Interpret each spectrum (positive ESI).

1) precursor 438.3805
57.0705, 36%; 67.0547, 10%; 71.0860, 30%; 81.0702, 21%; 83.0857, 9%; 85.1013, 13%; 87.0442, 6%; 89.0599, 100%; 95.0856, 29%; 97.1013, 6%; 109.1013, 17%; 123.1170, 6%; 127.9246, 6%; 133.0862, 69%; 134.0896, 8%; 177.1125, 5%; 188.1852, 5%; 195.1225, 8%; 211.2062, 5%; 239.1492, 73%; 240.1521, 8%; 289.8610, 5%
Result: C23H52NO6+; most likely C23H48O6 as [M+NH4]+. No structure assigned. Class: Organooxygen compounds. (p = 0.85). tR 432 s.
Peak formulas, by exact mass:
- 239.1492 C10H23O6+
- 211.2062 C14H27O+
- 195.1225 C8H19O5+
- 123.1170 C9H15+
- 109.1013 C8H13+
- 97.1013 C7H13+
- 95.0856 C7H11+
- 87.0442 C4H7O2+
- 85.1013 C6H13+
- 83.0857 C6H11+
- 81.0702 C6H9+
- 71.0860 C5H11+
- 67.0547 C5H7+
- 57.0705 C4H9+
Candidates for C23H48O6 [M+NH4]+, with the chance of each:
- 13% 2-[2-[2-[2-(2-tridecoxyethoxy)ethoxy]ethoxy]ethoxy]ethanol, CCCCCCCCCCCCCOCCOCCOCCOCCOCCO
- 8% CCCCCCCCCCCC(C)OCCOCCOCCOCCOCCO (in silico)
- 3% CCCCCCCC(CCCCC)OCCOCCOCCOCCOCCO
- 76% none of these

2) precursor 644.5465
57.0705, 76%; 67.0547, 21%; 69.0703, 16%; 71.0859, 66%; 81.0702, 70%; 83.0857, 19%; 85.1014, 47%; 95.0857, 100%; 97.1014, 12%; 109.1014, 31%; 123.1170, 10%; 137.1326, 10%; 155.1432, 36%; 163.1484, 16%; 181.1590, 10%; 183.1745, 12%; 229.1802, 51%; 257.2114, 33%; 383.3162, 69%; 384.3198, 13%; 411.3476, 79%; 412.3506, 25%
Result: Ion formula probably C37H74NO7+. tR 433 s.
Peak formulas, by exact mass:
- 411.3476 C25H47O4+
- 383.3162 C23H43O4+
- 257.2114 C15H29O3+
- 229.1802 C13H25O3+
- 183.1745 C12H23O+
- 181.1590 C12H21O+
- 163.1484 C12H19+
- 155.1432 C10H19O+
- 137.1326 C10H17+
- 123.1170 C9H15+
- 109.1014 C8H13+
- 97.1014 C7H13+
- 95.0857 C7H11+
- 85.1014 C6H13+
- 83.0857 C6H11+
- 81.0702 C6H9+
- 71.0859 C5H11+
- 69.0703 C5H9+
- 67.0547 C5H7+
- 57.0705 C4H9+

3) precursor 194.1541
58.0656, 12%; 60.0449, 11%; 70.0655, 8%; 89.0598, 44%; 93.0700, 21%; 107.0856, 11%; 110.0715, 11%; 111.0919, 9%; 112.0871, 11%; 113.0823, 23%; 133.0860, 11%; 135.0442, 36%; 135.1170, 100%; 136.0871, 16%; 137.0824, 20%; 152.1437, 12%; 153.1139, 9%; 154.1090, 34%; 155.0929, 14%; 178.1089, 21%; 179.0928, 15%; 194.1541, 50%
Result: Ion formula C12H20NO+; adduct and structure open. This scan alone may not settle the call. tR 435 s.

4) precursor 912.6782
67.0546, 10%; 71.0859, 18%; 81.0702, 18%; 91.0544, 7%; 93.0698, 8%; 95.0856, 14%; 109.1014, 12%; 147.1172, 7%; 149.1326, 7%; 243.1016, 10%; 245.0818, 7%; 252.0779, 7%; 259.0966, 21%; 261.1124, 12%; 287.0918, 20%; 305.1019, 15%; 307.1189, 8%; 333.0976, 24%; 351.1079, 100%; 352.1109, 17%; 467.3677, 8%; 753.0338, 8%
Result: Ion formula probably C51H94NO12+. (p = 0.54). tR 435 s.
Peak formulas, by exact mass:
- 467.3677 C35H47+
- 351.1079 C17H19O8+
- 333.0976 C17H17O7+
- 307.1189 C16H19O6+
- 305.1019 C16H17O6+
- 287.0918 C16H15O5+
- 261.1124 C15H17O4+
- 259.0966 C15H15O4+
- 245.0818 C14H13O4+
- 243.1016 C15H15O3+
- 149.1326 C11H17+
- 147.1172 C11H15+
- 109.1014 C8H13+
- 95.0856 C7H11+
- 93.0698 C7H9+
- 91.0544 C7H7+
- 81.0702 C6H9+
- 71.0859 C5H11+
- 67.0546 C5H7+
Candidates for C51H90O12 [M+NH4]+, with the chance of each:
- 5% CCCCC=CCCCCCCCC(=O)OC(COC(=O)CCCCCCCC=CCCCCCC)COC1OC(C(=O)O)C(O)C(O)C1OC(=O)CCCCCCCCCCC
- 4% CCCCC=CCCCCCCCC(=O)OC1C(OCC(COC(=O)CCCCCCCC=CCCCCCC)OC(=O)CCCCCCCCCCC)OC(C(=O)O)C(O)C1O
- 3% CCCCC=CCCCCCCCC(=O)OCC(COC1OC(C(=O)O)C(O)C(O)C1OC(=O)CCCCCCCC=CCCCC)OC(=O)CCCCCCCCCCCCC
- 3% CCCCC=CCCCCCCCC(=O)OCC(COC1OC(C(=O)O)C(O)C(O)C1OC(=O)CCCCCCCC=CCCCCCC)OC(=O)CCCCCCCCCCC
- 85% none of these

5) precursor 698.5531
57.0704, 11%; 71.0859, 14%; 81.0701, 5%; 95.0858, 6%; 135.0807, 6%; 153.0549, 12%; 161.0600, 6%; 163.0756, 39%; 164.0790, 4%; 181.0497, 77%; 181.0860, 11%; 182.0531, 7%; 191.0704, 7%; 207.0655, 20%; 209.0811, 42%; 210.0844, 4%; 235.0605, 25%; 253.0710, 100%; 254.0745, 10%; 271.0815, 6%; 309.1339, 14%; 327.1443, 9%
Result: Small ions: 153.0549 C8H9O3+, 135.0807 C9H11O+, 95.0858 C7H11+, 81.0701 C6H9+, 71.0859 C5H11+, 57.0704 C4H9+. tR 440 s.

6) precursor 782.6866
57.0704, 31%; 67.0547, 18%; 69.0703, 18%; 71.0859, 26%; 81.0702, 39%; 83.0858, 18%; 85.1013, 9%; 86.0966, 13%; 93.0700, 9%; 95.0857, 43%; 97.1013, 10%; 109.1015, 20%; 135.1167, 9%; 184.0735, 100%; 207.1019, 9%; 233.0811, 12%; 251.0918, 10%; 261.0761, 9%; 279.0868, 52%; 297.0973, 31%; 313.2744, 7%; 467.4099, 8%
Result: Small ions: 135.1167 C10H15+, 109.1015 C8H13+, 97.1013 C7H13+, 95.0857 C7H11+, 93.0700 C7H9+, 86.0966 C5H12N+, 85.1013 C6H13+, 83.0858 C6H11+, 81.0702 C6H9+, 71.0859 C5H11+, 69.0703 C5H9+, 67.0547 C5H7+, 57.0704 C4H9+. tR 440 s.

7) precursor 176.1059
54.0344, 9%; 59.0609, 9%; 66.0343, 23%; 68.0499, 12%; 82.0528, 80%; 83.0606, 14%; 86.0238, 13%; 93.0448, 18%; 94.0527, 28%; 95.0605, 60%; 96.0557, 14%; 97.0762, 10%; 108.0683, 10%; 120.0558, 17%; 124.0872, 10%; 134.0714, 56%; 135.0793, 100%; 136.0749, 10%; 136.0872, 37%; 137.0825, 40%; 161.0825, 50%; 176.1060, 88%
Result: Small ions: 161.0825 C8H9N4+, 137.0825 C6H9N4+, 136.0872 C7H10N3+, 134.0714 C7H8N3+, 120.0558 C6H6N3+, 68.0499 C4H6N+, 66.0343 C4H4N+, 54.0344 C3H4N+. tR 444 s.

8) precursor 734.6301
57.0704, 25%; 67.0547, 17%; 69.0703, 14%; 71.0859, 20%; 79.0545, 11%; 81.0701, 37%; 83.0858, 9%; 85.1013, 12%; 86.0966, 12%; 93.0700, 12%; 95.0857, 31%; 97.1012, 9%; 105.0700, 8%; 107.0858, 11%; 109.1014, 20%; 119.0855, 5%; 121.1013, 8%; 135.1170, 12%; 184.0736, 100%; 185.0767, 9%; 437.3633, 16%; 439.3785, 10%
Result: Small ions: 135.1170 C10H15+, 121.1013 C9H13+, 119.0855 C9H11+, 109.1014 C8H13+, 107.0858 C8H11+, 105.0700 C8H9+, 97.1012 C7H13+, 95.0857 C7H11+, 93.0700 C7H9+, 86.0966 C5H12N+, 85.1013 C6H13+, 83.0858 C6H11+, 81.0701 C6H9+, 79.0545 C6H7+, 71.0859 C5H11+, 69.0703 C5H9+, 67.0547 C5H7+, 57.0704 C4H9+. tR 445 s.

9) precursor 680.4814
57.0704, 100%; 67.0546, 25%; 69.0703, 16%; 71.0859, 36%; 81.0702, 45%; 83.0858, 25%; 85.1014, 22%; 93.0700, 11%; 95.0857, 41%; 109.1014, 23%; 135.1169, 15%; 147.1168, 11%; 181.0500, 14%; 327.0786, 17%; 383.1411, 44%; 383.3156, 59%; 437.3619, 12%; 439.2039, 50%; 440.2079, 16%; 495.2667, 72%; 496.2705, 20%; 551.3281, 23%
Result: Tentatively Tris(2,4-di-tert-butylphenyl)phosphate, CC(C)(C)c1ccc(OP(=O)(Oc2ccc(C(C)(C)C)cc2C(C)(C)C)Oc2ccc(C(C)(C)C)cc2C(C)(C)C)c(C(C)(C)C)c1 (C42H63O4P, [M+NH4]+). Class: Organic phosphoric acids and derivatives. This scan alone may not settle the call. (p = 0.56). tR 450 s.
Peak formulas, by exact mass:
- 551.3281 C34H48O4P+
- 495.2667 C30H40O4P+
- 439.2039 C26H32O4P+
- 383.1411 C22H24O4P+
- 327.0786 C18H16O4P+
- 147.1168 C11H15+
- 135.1169 C10H15+
- 109.1014 C8H13+
- 95.0857 C7H11+
- 93.0700 C7H9+
- 85.1014 C6H13+
- 83.0858 C6H11+
- 81.0702 C6H9+
- 71.0859 C5H11+
- 69.0703 C5H9+
- 67.0546 C5H7+
- 57.0704 C4H9+
Candidates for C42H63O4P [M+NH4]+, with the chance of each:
- 56% Tris(2,4-di-tert-butylphenyl)phosphate, CC(C)(C)c1ccc(OP(=O)(Oc2ccc(C(C)(C)C)cc2C(C)(C)C)Oc2ccc(C(C)(C)C)cc2C(C)(C)C)c(C(C)(C)C)c1
- 5% tris(3,5-ditert-butylphenyl) phosphate, CC(C)(C)c1cc(OP(=O)(Oc2cc(C(C)(C)C)cc(C(C)(C)C)c2)Oc2cc(C(C)(C)C)cc(C(C)(C)C)c2)cc(C(C)(C)C)c1
- 39% none of these

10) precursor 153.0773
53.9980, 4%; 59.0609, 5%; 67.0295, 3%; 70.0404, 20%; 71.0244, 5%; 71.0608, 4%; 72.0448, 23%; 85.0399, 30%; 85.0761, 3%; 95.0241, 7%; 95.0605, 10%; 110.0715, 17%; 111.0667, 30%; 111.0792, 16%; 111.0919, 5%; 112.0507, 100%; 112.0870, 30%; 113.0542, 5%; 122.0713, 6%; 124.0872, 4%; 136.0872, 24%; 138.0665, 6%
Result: Ion formula probably C6H9N4O+. (p = 0.85). tR 452 s.
Peak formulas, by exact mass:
- 112.0507 C4H6N3O+ (C2H3N lost)
- 111.0667 C4H7N4+ (C2H2O lost)
- 110.0715 C5H8N3+ (HNCO lost)
- 95.0605 C5H7N2+ (CH2N2O lost)
- 95.0241 C4H3N2O+ (C2H6N2 lost)
- 85.0399 C3H5N2O+ (C3H4N2 lost)
- 72.0448 C3H6NO+ (C3H3N3 lost)
- 71.0244 C2H3N2O+ (C4H6N2 lost)
- 59.0609 C2H7N2+ (C4H2N2O lost)
- 53.9980 C2NO+ (C4H9N3 lost)

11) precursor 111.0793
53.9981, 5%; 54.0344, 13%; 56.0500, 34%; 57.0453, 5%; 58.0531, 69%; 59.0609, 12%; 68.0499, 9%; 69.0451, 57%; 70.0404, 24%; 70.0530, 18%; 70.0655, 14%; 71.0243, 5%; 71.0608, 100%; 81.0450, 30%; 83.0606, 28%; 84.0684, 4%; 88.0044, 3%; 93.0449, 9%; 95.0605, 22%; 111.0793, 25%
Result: Small ions: 95.0605 C5H7N2+, 83.0606 C4H7N2+, 81.0450 C4H5N2+, 71.0608 C3H7N2+, 70.0655 C4H8N+, 69.0451 C3H5N2+, 68.0499 C4H6N+, 57.0453 C2H5N2+, 56.0500 C3H6N+, 54.0344 C3H4N+. tR 456 s.

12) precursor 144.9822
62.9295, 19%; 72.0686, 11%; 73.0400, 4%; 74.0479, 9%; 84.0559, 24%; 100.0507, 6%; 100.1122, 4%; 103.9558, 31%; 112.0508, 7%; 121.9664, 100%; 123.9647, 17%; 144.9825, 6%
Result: Reads as inorganic or metal-containing ion. (p = 0.80). tR 459 s.

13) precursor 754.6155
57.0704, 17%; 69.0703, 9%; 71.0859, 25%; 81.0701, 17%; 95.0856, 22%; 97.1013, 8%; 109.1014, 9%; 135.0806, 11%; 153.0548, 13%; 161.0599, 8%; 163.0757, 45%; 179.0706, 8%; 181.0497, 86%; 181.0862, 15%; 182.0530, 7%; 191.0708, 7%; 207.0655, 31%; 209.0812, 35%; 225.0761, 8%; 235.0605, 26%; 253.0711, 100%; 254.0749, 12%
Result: Small ions: 153.0548 C8H9O3+, 135.0806 C9H11O+, 109.1014 C8H13+, 97.1013 C7H13+, 95.0856 C7H11+, 81.0701 C6H9+, 71.0859 C5H11+, 69.0703 C5H9+, 57.0704 C4H9+. Candidate ion formulas, none certain: C44H85NO6P+, score 0.10. tR 470 s.

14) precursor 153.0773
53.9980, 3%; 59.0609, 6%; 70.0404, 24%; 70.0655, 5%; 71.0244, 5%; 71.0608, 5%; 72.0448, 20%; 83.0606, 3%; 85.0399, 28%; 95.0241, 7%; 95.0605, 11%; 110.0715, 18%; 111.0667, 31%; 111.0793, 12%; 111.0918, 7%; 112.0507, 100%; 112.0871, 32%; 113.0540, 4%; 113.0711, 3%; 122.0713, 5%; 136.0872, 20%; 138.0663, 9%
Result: Ion formula probably C6H9N4O+. (p = 0.85). tR 474 s.
Peak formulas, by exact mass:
- 112.0507 C4H6N3O+ (C2H3N lost)
- 111.0667 C4H7N4+ (C2H2O lost)
- 110.0715 C5H8N3+ (HNCO lost)
- 95.0605 C5H7N2+ (CH2N2O lost)
- 95.0241 C4H3N2O+ (C2H6N2 lost)
- 85.0399 C3H5N2O+ (C3H4N2 lost)
- 72.0448 C3H6NO+ (C3H3N3 lost)
- 71.0608 C3H7N2+ (C3H2N2O lost)
- 71.0244 C2H3N2O+ (C4H6N2 lost)
- 70.0655 C4H8N+ (C2HN3O lost)
- 59.0609 C2H7N2+ (C4H2N2O lost)

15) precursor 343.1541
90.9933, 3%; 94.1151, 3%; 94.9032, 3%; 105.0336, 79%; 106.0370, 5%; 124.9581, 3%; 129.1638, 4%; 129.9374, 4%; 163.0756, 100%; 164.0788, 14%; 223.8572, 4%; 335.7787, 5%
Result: Tentatively Di(propylene glycol) dibenzoate, CC(COCC(C)OC(=O)c1ccccc1)OC(=O)c1ccccc1 (C20H22O5, [M+H]+). (p = 0.60). tR 475 s.
Peak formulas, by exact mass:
- 163.0756 C10H11O2+
- 105.0336 C7H5O+
Candidates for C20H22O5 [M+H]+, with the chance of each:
- 60% Di(propylene glycol) dibenzoate, CC(COCC(C)OC(=O)c1ccccc1)OC(=O)c1ccccc1
- 11% 2-(2-benzoyloxypropoxy)propyl benzoate, CC(COC(=O)c1ccccc1)OCC(C)OC(=O)c1ccccc1
- 10% 3-(3-benzoyloxypropoxy)propyl benzoate, O=C(OCCCOCCCOC(=O)c1ccccc1)c1ccccc1
- 9% 2-(1-benzoyloxypropan-2-yloxy)propyl benzoate, CC(COC(=O)c1ccccc1)OC(C)COC(=O)c1ccccc1
- 10% none of these

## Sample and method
MS platform: Q Exactive
Sample: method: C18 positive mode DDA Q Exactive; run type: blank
Dataset: Maternal Infant Mouse Antibiotics
Tags: antibiotics, milk
MassIVE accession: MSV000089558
